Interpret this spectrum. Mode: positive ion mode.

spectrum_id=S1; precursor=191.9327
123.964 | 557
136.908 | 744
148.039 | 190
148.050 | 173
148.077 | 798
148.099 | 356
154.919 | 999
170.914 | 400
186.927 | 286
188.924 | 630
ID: Likely inorganic or metal-containing ion. Estimated probability 0.80. RT = 24 s

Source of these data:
Organism: Escherichia coli
Mass spectrometer: Orbitrap Fusion Lumos
Study design: Escherichia coli BL21(DE3) expressing a Bifidobacterium bile salt hydrolase is grown overnight with bile acids. Two sets were tested: unconjugated cholic and deoxycholic acid (CD) and conjugated taurocholic and glycocholic acid (TG). Untreated cultures and medium-only controls are included.
Preparation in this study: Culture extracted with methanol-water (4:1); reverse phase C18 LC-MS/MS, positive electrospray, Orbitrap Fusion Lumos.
Strain: BL21(DE3)
Material: bacterial culture
Treatment: untreated
Genotype: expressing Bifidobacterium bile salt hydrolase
Bile acid set: unconjugated (CD)
Method: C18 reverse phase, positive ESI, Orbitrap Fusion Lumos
Extract: methanol-water (4:1)
Data set: Bile salt hydrolase (BSH) recombinant Escherichia coli treated with Cholic acid / Deoxycholic acid, and Taurocholic acid / Glyocholic acid
